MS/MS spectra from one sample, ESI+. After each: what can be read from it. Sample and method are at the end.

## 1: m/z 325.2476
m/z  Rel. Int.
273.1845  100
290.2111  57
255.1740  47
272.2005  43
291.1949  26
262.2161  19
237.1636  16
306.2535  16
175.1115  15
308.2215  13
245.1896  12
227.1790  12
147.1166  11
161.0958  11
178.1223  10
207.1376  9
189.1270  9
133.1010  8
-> Losses from the precursor: NH3 to 308.2215, H2O + NH3 to 290.2111. Formula candidates: C18H33N2O3+ (62% of fragment height). The first would be C18H32N2O3 as [M+H]+. If C18H33N2O3+: main product ions: 308.2215 C18H30NO3+, 290.2111 C18H28NO2+, 272.2005 C18H26NO+, 262.2161 C17H28NO+, 245.1896 C17H25O+, 227.1790 C17H23+, 207.1376 C13H19O2+, 178.1223 C11H16NO+, 175.1115 C12H15O+, 161.0958 C11H13O+, 147.1166 C11H15+, 133.1010 C10H13+. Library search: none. RT = 4.2 min

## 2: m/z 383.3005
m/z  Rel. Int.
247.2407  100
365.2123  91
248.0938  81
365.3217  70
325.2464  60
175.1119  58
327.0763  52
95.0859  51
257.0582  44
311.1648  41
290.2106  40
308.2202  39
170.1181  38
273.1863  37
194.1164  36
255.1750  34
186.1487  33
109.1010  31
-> Low-mass fragments fit 109.1010 C8H13+, 95.0859 C7H11+. Formula: undetermined. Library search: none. RT = 4.3 min

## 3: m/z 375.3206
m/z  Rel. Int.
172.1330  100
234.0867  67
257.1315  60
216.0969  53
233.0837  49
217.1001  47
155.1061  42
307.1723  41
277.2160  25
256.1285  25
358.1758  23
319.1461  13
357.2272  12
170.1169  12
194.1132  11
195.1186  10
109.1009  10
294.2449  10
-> Low-mass fragments fit 172.1330 C9H18NO2+, 109.1009 C8H13+. Formula: undetermined. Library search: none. RT = 4.4 min

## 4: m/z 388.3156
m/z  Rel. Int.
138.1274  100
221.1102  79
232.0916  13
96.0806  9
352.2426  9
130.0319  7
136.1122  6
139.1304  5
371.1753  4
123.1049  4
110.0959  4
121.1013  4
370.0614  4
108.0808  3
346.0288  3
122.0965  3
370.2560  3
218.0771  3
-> Low-mass fragments fit 138.1274 C9H16N+, 136.1122 C9H14N+, 96.0806 C6H10N+. Formula: undetermined. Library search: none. RT = 4.4 min

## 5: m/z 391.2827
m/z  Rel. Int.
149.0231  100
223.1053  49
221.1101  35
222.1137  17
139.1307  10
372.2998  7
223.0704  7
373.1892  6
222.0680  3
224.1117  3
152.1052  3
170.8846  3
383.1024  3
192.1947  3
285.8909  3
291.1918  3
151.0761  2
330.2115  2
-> Ion C24H39O4+, likely [M+H]+ of C24H38O4; structure open. RT = 4.5 min

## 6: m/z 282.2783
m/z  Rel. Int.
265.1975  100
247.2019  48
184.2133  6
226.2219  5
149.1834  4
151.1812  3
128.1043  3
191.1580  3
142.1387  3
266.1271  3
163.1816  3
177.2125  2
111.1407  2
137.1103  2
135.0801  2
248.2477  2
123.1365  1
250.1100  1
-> The ion is C18H36NO+. This scan alone may not settle the call. Much of the strong signal is not assigned to this ion. RT = 4.6 min

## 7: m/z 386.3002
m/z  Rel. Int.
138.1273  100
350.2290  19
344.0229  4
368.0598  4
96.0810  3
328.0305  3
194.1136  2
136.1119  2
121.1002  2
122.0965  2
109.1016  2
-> Low-mass fragments fit 138.1273 C9H16N+. Formula candidates: C20H40N3O4+ (65% of fragment height). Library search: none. RT = 4.6 min

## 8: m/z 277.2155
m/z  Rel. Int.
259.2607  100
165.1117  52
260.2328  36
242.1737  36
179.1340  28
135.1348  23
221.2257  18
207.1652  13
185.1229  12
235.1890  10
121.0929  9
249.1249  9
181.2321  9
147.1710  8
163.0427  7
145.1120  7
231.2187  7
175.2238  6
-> The ion is C18H29O2+. This scan alone may not settle the call. Much of the strong signal is not assigned to this ion. RT = 4.7 min

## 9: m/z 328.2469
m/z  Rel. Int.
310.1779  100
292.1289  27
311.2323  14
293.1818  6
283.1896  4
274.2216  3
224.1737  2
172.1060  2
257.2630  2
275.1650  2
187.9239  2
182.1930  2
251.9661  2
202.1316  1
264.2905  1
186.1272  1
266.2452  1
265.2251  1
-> The ion is C18H34NO4+. This scan alone may not settle the call. Much of the strong signal is not assigned to this ion. RT = 4.7 min

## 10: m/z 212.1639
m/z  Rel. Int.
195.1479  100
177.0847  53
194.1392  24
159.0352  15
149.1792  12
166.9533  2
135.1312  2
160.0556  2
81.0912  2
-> Best ion formula, uncertain: C12H22NO2+. Much of the strong signal is not assigned to this ion. RT = 4.9 min

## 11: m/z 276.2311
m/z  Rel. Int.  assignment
259.2041  100  C18H27O+ (NH3 lost)
258.1892  33
241.2657  13
163.0242  11
165.0403  8
192.0649  5
149.1835  5
173.1588  5
177.1485  5
180.1480  5
234.1448  4
178.9854  4
231.0199  4
109.0717  4
168.0767  3
230.2509  3
151.0670  3
178.1973  2
-> Best ion formula, uncertain: C18H30NO+. Estimated probability 0.79. RT = 4.9 min

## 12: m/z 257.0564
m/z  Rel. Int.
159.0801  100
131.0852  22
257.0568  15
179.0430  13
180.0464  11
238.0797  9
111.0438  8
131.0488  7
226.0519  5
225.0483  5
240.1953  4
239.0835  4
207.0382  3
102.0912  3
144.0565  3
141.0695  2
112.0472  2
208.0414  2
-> Losses from the precursor: H3PO4 to 159.0801. Low-mass fragments fit 131.0852 C10H11+, 111.0438 C6H7O2+. Formula candidates: C11H14O5P+ (47% of fragment height). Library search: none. RT = 5.0 min

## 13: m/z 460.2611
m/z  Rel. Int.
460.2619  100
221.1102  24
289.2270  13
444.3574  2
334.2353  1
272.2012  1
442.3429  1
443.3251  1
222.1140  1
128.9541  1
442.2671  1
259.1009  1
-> Formula candidates: C25H38N3O3S+ (65% of fragment height). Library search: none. RT = 5.1 min

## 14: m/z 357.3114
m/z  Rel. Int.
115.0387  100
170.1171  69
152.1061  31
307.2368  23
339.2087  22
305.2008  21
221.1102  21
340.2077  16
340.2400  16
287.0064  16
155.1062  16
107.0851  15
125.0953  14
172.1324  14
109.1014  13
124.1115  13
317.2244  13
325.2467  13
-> Low-mass fragments fit 170.1171 C9H16NO2+, 155.1062 C9H15O2+, 124.1115 C8H14N+, 115.0387 C5H7O3+, 109.1014 C8H13+, 107.0851 C8H11+. Formula: undetermined. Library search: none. RT = 5.2 min

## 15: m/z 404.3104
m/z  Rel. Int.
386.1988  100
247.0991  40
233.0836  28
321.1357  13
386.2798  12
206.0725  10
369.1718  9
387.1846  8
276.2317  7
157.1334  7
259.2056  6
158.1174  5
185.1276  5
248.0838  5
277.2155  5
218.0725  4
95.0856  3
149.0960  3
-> Low-mass fragments fit 158.1174 C8H16NO2+, 157.1334 C8H17N2O+. Formula: undetermined. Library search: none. RT = 5.2 min

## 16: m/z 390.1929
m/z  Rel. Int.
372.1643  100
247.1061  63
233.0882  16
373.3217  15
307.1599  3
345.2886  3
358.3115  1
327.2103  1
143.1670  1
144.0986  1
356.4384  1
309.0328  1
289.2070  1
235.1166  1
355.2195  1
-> The ion is C21H29ClN3O2+. This scan alone may not settle the call. Much of the strong signal is not assigned to this ion. RT = 5.2 min

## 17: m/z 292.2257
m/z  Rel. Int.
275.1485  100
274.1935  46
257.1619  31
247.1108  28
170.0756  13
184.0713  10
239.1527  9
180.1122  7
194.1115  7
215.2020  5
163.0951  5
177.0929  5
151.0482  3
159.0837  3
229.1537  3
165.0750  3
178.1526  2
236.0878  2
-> Best ion formula, uncertain: C18H30NO2+. Much of the strong signal is not assigned to this ion. RT = 5.3 min

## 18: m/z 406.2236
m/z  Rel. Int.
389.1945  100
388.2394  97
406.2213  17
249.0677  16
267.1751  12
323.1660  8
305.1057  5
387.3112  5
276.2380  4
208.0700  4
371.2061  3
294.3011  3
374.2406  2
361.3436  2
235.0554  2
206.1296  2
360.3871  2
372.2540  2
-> The ion is C22H33ClN3O2+. This scan alone may not settle the call. RT = 5.3 min

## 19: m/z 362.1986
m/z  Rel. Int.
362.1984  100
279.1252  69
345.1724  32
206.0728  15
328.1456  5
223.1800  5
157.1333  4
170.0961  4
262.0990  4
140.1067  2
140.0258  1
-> Losses from the precursor: NH3 to 345.1724. Low-mass fragments fit 170.0961 C12H12N+, 157.1333 C8H17N2O+. Formula candidates: C20H29ClN3O+ (93% of fragment height). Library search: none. RT = 5.3 min

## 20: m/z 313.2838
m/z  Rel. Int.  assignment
128.1432  100  C8H18N+
142.1588  20  C9H20N+
171.1489  20  C9H19N2O+
313.2852  7  C18H37N2O2+ (precursor)
154.1224  7  C9H16NO+
186.1485  5  C10H20NO2+
185.1646  1
187.1325  1
169.1221  1
-> Best ion formula, uncertain: C18H37N2O2+. Estimated probability 0.78. RT = 5.4 min

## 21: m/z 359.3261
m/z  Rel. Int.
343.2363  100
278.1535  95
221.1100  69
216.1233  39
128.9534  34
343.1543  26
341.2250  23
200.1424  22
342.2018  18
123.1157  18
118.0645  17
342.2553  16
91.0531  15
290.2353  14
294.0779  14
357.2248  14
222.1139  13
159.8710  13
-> Low-mass fragments fit 118.0645 C8H8N+. Formula: undetermined. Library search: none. RT = 5.5 min

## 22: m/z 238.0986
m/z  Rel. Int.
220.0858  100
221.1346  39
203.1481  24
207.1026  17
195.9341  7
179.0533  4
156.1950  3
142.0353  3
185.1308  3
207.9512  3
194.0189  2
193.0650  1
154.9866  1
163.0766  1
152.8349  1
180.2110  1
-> The ion is C13H17ClNO+. This scan alone may not settle the call. RT = 5.5 min

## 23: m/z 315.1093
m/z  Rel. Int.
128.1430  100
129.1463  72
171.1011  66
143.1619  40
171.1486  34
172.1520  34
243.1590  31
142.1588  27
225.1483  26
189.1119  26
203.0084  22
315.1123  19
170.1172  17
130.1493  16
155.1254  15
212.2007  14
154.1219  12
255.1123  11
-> Low-mass fragments fit 170.1172 C9H16NO2+, 128.1430 C8H18N+. Formula: undetermined. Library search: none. RT = 5.5 min

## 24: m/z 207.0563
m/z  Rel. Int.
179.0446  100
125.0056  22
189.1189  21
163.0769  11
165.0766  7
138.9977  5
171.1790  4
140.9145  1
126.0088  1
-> The ion is C12H12ClO+. This scan alone may not settle the call. Much of the strong signal is not assigned to this ion. RT = 5.7 min

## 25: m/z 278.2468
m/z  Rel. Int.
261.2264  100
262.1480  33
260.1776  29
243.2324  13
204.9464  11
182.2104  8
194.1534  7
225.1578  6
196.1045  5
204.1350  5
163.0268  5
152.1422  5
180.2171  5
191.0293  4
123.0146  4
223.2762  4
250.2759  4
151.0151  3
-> Best ion formula, uncertain: C18H32NO+. Much of the strong signal is not assigned to this ion. RT = 5.7 min

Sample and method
Organism or sample type: Mus musculus
Mass spectrometer: LTQ Orbitrap Velos
Study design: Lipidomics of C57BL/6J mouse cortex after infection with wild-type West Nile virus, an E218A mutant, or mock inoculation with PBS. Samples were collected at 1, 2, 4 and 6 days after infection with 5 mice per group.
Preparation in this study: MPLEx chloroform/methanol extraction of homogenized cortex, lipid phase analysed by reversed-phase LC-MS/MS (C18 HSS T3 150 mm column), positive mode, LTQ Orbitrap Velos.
Sample metadata: strain: C57BL/6J; material: brain cortex; extract: MPLEx chloroform/methanol, lipid phase; method: LC-MS/MS lipidomics, positive mode, C18 150 mm; time: 6 days; treatment: wild-type West Nile virus
Project: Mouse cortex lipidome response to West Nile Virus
